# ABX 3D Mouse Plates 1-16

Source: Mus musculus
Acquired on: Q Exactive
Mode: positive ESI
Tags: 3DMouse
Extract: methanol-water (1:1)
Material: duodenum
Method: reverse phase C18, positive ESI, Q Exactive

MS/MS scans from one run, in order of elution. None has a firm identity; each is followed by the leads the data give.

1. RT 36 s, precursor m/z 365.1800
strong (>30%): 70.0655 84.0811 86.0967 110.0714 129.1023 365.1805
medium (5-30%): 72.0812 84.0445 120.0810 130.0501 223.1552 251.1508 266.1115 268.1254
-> Likely formula C15H26N4O5 ([M+Na]+, ion C15H26N4NaO5+). Another ion of the same compound would help confirm this.
Annotated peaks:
- m/z 365.1805 precursor
- m/z 266.1115 C10H17N3NaO4+ (loss of C5H9NO)
- m/z 251.1508 C12H19N4O2+
- m/z 130.0501 C5H8NO3+
- m/z 120.0810 C8H10N+
- m/z 110.0714 C5H8N3+
- m/z 86.0967 C5H12N+
- m/z 84.0811 C5H10N+
- m/z 84.0445 C4H6NO+
- m/z 72.0812 C4H10N+
- m/z 70.0655 C4H8N+

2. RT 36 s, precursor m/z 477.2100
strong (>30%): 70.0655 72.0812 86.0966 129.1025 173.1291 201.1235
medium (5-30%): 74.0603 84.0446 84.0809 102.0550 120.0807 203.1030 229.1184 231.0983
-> Low-mass fragments fit 173.1291 C8H17N2O2+, 120.0807 C8H10N+, 102.0550 C4H8NO2+, 86.0966 C5H12N+, 84.0809 C5H10N+, 84.0446 C4H6NO+, 74.0603 C3H8NO+, 72.0812 C4H10N+, 70.0655 C4H8N+. Commonly read as 120.0807 (phenylalanine immonium), 86.0966 (leucine or isoleucine immonium), 84.0809 (lysine or pipecolate immonium), though other structures fit. Formula: undetermined. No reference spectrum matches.

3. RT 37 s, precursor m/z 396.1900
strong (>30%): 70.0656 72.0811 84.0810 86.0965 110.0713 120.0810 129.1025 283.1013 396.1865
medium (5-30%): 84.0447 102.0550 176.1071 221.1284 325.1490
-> Low-mass fragments fit 120.0810 C8H10N+, 110.0713 C5H8N3+, 102.0550 C4H8NO2+, 86.0965 C5H12N+, 84.0810 C5H10N+, 84.0447 C4H6NO+, 72.0811 C4H10N+, 70.0656 C4H8N+. Commonly read as 120.0810 (phenylalanine immonium), 110.0713 (histidine immonium), 86.0965 (leucine or isoleucine immonium), though other structures fit. Formula: undetermined. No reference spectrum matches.

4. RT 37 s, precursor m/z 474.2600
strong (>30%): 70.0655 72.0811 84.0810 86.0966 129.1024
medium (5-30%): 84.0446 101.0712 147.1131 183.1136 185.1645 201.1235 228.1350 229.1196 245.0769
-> Low-mass fragments fit 147.1131 C6H15N2O2+, 101.0712 C4H9N2O+, 86.0966 C5H12N+, 84.0810 C5H10N+, 84.0446 C4H6NO+, 72.0811 C4H10N+, 70.0655 C4H8N+. Commonly read as 86.0966 (leucine or isoleucine immonium), 84.0810 (lysine or pipecolate immonium), 84.0446 (glutamate or glutamine fragment), though other structures fit. Ranked ion formulas (unconfirmed): C25H36N3O6+, score 0.50. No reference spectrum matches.

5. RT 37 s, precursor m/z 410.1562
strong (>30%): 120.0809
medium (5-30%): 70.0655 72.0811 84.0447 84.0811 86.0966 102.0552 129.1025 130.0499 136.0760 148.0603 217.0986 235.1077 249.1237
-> [M+H]+ of C18H23N3O8; a weak lead is Phe-Asp-Glu, NC(Cc1ccccc1)C(=O)NC(CC(=O)O)C(=O)NC(CCC(=O)O)C(=O)O or something close to it. Likely class: Polypeptides.
Ranked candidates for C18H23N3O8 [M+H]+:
- Phe-Asp-Glu, NC(Cc1ccccc1)C(=O)NC(CC(=O)O)C(=O)NC(CCC(=O)O)C(=O)O (0.15)
- none of these (0.85)
Annotated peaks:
- m/z 249.1237 C13H17N2O3+
- m/z 235.1077 C12H15N2O3+
- m/z 148.0603 C5H10NO4+
- m/z 136.0760 C8H10NO+
- m/z 130.0499 C5H8NO3+
- m/z 120.0809 C8H10N+
- m/z 102.0552 C4H8NO2+
- m/z 86.0966 C5H12N+
- m/z 84.0811 C5H10N+
- m/z 84.0447 C4H6NO+
- m/z 72.0811 C4H10N+
- m/z 70.0655 C4H8N+

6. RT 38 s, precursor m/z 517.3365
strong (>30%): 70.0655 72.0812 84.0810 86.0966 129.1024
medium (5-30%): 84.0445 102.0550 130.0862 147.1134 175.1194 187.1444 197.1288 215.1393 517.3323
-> Likely formula C23H44N6O7 ([M+H]+, ion C23H45N6O7+). This scan alone may not settle the call.
Annotated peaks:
- m/z 517.3323 precursor
- m/z 215.1393 C10H19N2O3+
- m/z 197.1288 C10H17N2O2+
- m/z 187.1444 C9H19N2O2+
- m/z 175.1194 C6H15N4O2+
- m/z 147.1134 C6H15N2O2+
- m/z 130.0862 C6H12NO2+
- m/z 102.0550 C4H8NO2+
- m/z 86.0966 C5H12N+
- m/z 84.0810 C5H10N+
- m/z 84.0445 C4H6NO+
- m/z 72.0812 C4H10N+
- m/z 70.0655 C4H8N+

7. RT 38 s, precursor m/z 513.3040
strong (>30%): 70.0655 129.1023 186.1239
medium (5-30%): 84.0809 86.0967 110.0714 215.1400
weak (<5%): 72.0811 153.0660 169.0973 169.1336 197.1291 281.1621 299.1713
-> Tentative composition C23H41N6O7+. Another ion of the same compound would help confirm this.
Annotated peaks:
- m/z 215.1400 C10H19N2O3+
- m/z 186.1239 C8H16N3O2+
- m/z 110.0714 C5H8N3+
- m/z 86.0967 C5H12N+
- m/z 84.0809 C5H10N+
- m/z 70.0655 C4H8N+

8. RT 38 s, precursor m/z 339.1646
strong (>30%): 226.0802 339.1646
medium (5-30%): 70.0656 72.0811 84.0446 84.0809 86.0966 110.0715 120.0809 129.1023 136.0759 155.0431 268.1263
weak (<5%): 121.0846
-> Tentative composition C13H24N4NaO5+.
Annotated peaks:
- m/z 339.1646 precursor
- m/z 268.1263 C10H19N3NaO4+ (loss of C3H5NO)
- m/z 226.0802 C7H13N3NaO4+
- m/z 155.0431 C4H8N2NaO3+
- m/z 136.0759 C8H10NO+
- m/z 120.0809 C8H10N+
- m/z 110.0715 C5H8N3+
- m/z 86.0966 C5H12N+
- m/z 84.0809 C5H10N+
- m/z 84.0446 C4H6NO+
- m/z 72.0811 C4H10N+
- m/z 70.0656 C4H8N+
